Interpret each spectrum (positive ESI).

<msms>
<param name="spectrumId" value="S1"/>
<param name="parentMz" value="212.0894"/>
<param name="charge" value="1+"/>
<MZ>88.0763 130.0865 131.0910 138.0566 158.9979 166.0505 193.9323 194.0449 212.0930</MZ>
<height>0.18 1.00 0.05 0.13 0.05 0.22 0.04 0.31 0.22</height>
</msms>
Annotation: Likely formula C8H15NO4 ([M+Na]+, ion C8H15NNaO4+). Likely class: Carboxylic acids and derivatives. Eluted at 1.4 min.
Peak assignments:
  88.0763 C4H10NO+
  130.0865 C6H12NO2+ (loss of C2H3NaO2)

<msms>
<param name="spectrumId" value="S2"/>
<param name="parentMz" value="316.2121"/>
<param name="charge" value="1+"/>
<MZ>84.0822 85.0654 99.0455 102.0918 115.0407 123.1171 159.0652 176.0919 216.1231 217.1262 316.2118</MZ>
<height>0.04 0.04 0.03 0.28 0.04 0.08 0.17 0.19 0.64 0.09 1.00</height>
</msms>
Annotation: Tentatively COC(=O)CCC(=O)OCCN1C(C)(C)CC(O)CC1(C)C (C16H29NO5, [M+H]+). Eluted at 1.5 min.
Peak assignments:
  85.0654 C5H9O+
  102.0918 C5H12NO+
  123.1171 C9H15+
  159.0652 C7H11O4+
  176.0919 C7H14NO4+
  216.1231 C10H18NO4+
  316.2118 C16H30NO5+ precursor
Possible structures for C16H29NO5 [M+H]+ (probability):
  COC(=O)CCC(=O)OCCN1C(C)(C)CC(O)CC1(C)C, p=64%
  C=C(CC(=O)OC)OOCCN1C(C)(C)CC(O)CC1(C)C, p=6%
  COC(=O)CCC(=O)OCCN1C(C)(C)CCC(O)C1(C)C, p=3%
  not listed, p=27%

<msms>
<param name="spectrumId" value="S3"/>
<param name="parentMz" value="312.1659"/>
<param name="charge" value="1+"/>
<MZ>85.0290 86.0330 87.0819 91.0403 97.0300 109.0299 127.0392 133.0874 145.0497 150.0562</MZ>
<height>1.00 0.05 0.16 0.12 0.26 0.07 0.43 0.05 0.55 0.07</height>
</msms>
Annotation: Best ion formula, uncertain: C12H26NO8+. This ion alone may not settle the call. Eluted at 1.5 min.
Peak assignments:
  85.0290 C4H5O2+
  127.0392 C6H7O3+
  145.0497 C6H9O4+
  150.0562 C8H8NO2+

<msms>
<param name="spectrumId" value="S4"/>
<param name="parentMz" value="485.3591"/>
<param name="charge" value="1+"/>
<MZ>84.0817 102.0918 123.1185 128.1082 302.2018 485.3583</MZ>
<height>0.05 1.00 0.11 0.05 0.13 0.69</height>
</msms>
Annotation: Likely formula C26H48N2O6 ([M+H]+, ion C26H49N2O6+). This scan alone may not settle the call. Eluted at 1.6 min.
Peak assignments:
  84.0817 C5H10N+
  102.0918 C5H12NO+
  128.1082 C7H14NO+
  485.3583 C26H49N2O6+ precursor
Possible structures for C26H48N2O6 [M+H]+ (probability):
  CC1(C)CC(OC(=O)CCC(=O)OC2CC(C)(C)N(CCO)C(C)(C)C2)CC(C)(C)N1CCO, p=40%
  CCON1C(C)(C)CC(OC(=O)CCC(=O)OC2CC(C)(C)N(OCC)C(C)(C)C2)CC1(C)C, p=4%
  not listed, p=56%

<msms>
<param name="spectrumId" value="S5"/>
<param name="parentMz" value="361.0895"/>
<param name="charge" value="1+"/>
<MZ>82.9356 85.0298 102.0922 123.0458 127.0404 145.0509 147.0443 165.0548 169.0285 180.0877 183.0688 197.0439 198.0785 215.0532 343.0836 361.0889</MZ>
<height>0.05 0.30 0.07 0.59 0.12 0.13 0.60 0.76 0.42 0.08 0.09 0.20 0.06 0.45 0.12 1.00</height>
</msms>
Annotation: [M+Na]+ of C16H18O8; a weak lead is 4-P-Coumaroylquinic acid, O=C(C=Cc1ccc(O)cc1)OC1C(O)CC(O)(C(=O)O)CC1O or something close to it. Likely class: Organooxygen compounds. Eluted at 1.6 min.
Peak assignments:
  145.0509 C6H9O4+
  147.0443 C9H7O2+
  165.0548 C9H9O3+
  215.0532 C7H12NaO6+
  361.0889 C16H18NaO8+ precursor
Possible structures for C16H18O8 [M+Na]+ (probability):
  O=C(C=Cc1ccc(O)cc1)OC1CC(O)(C(=O)O)CC(O)C1O, p=25%
  4-P-Coumaroylquinic acid, O=C(C=Cc1ccc(O)cc1)OC1C(O)CC(O)(C(=O)O)CC1O, p=13%
  O=C(C=Cc1ccc(O)cc1)OC(=O)C1(O)CC(O)C(O)C(O)C1, p=5%
  O=C(C=Cc1ccc(O)cc1)OC1(C(=O)O)CC(O)C(O)C(O)C1, p=4%
  not listed, p=53%

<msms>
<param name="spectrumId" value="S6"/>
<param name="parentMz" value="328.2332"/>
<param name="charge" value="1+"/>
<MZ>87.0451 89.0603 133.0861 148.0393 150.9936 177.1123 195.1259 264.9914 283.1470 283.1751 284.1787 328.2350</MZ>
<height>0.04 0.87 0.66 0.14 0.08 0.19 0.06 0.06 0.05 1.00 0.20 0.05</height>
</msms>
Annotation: Tentatively CCOCCOCCOCCOCCOCCOCCO (C14H30O7, [M+NH4]+). Likely class: Organooxygen compounds. Eluted at 1.6 min.
Peak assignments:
  87.0451 C4H7O2+
  89.0603 C4H9O2+
  133.0861 C6H13O3+
  177.1123 C8H17O4+
  283.1751 C12H27O7+ (loss of C2H7N)
  328.2350 C14H34NO7+ precursor
Possible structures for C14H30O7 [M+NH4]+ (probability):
  CCOCCOCCOCCOCCOCCOCCO, p=61%
  not listed, p=39%

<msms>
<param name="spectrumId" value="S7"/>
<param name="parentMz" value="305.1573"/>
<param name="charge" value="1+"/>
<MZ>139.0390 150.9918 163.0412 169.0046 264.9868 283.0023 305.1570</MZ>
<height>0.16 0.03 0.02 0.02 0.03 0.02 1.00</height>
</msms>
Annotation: Likely Hexaethylene glycol, OCCOCCOCCOCCOCCOCCO (C12H26O7, [M+Na]+). Likely class: Organooxygen compounds. This ion alone may not settle the call. Eluted at 1.6 min.
Peak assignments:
  139.0390 C7H7O3+
  305.1570 C12H26NaO7+ precursor

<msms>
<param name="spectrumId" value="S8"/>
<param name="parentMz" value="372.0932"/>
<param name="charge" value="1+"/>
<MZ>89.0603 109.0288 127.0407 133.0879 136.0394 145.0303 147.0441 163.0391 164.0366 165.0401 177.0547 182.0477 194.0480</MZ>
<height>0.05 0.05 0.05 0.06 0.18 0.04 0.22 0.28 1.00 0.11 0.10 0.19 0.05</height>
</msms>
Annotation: Small ions: 109.0288 C6H5O2+, 89.0603 C4H9O2+. No formula scored well. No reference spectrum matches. Eluted at 1.6 min.

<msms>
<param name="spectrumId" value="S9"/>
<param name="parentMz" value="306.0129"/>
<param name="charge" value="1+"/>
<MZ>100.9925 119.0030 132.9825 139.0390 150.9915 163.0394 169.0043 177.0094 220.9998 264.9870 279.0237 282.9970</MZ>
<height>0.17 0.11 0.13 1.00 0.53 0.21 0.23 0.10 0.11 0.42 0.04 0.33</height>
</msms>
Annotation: Reads as calcium adduct ion (CaC9H11N2O6Na+). Eluted at 1.7 min.

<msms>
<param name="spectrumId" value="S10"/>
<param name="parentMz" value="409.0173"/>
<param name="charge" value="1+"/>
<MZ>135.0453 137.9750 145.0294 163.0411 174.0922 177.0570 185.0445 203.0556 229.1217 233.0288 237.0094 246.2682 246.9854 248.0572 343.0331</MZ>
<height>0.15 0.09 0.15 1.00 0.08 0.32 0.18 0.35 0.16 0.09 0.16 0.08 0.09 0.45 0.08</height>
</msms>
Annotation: Best ion formula, uncertain: C15H14KO11+. This ion alone may not settle the call. Eluted at 1.7 min.

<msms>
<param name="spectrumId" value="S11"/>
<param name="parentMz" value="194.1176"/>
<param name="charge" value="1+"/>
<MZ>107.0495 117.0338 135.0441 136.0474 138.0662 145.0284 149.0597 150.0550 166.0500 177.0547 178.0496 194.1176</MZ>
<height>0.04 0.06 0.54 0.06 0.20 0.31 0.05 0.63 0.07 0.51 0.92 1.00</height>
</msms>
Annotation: Best ion formula, uncertain: C11H16NO2+. Eluted at 1.7 min.

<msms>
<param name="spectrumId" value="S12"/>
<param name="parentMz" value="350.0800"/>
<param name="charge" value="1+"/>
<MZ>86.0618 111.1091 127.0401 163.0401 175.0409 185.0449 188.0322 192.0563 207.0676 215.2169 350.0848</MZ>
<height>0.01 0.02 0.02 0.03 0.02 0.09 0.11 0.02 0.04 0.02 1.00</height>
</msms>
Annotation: No formula scored well. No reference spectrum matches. Eluted at 1.7 min.

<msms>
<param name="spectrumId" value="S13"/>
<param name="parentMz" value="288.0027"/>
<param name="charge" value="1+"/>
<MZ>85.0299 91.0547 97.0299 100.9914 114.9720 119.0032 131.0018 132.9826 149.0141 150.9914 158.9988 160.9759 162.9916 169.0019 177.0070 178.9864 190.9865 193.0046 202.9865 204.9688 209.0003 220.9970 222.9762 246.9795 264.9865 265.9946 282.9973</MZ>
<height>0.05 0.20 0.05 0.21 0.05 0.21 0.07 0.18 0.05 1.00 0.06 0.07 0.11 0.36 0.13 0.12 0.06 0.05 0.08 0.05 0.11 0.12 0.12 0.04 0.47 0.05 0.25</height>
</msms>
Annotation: Reads as calcium adduct ion (CaC9H9N2O5Na+). Eluted at 1.7 min.

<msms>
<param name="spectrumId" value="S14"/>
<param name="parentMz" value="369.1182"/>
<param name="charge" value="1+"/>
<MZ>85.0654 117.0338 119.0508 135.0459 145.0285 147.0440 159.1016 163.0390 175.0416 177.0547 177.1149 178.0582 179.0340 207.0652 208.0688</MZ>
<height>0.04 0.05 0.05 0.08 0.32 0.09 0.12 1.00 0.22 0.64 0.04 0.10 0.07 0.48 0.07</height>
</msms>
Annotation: [M+H]+ of C17H20O9; probably 3-O-Feruloylquinic acid, COc1cc(C=CC(=O)OC2CC(O)(C(=O)O)CC(O)C2O)ccc1O or a near isomer. Eluted at 1.7 min.
Peak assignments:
  85.0654 C5H9O+
  117.0338 C8H5O+
  145.0285 C9H5O2+
  147.0440 C9H7O2+
  159.1016 C8H15O3+
  163.0390 C9H7O3+
  177.0547 C10H9O3+
  179.0340 C9H7O4+
  207.0652 C11H11O4+
Possible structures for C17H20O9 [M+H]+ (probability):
  4-Feruloylquinic acid, COc1cc(C=CC(=O)OC2C(O)CC(O)(C(=O)O)CC2O)ccc1O, p=9%
  3-O-Feruloylquinic acid, COc1cc(C=CC(=O)OC2CC(O)(C(=O)O)CC(O)C2O)ccc1O, p=8%
  COc1ccc(C=CC(=O)OC2C(O)CC(O)(C(=O)O)CC2O)cc1O, p=3%
  not listed, p=80%

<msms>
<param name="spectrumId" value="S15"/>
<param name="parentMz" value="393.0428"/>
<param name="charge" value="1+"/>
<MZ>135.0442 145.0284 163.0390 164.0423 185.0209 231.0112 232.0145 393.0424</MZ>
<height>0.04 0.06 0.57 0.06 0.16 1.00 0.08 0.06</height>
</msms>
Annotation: Tentatively 2-O-Caffeoylhydroxycitric acid, O=C(O)CC(O)(C(=O)O)C(OC(=O)C=Cc1ccc(O)c(O)c1)C(=O)O (C15H14O11, [M+Na]+). Eluted at 1.7 min.
Peak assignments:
  135.0442 C8H7O2+
  145.0284 C9H5O2+
  163.0390 C9H7O3+
  185.0209 C9H6NaO3+
  231.0112 C6H8NaO8+
  393.0424 C15H14NaO11+ precursor
Possible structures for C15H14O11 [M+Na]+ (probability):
  2-O-Caffeoylhydroxycitric acid, O=C(O)CC(O)(C(=O)O)C(OC(=O)C=Cc1ccc(O)c(O)c1)C(=O)O, p=59%
  not listed, p=41%

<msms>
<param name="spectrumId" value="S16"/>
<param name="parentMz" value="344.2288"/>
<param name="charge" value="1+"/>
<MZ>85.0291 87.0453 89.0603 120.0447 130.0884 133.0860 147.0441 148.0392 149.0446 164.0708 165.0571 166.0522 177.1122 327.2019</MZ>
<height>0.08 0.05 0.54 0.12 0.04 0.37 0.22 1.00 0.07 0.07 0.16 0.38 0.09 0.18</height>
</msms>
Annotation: Ion formula C14H34NO8+; adduct and structure open. This scan alone may not settle the call. Eluted at 1.7 min.

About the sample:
Organism or sample type: Zea mays
MS platform: Q-Exactive
Sample metadata: health: infected; method: Q-Exactive LC-MS/MS
Study: 3D-Maize I
Tags: Maize, Metabolomics, LC-MS/MS
MassIVE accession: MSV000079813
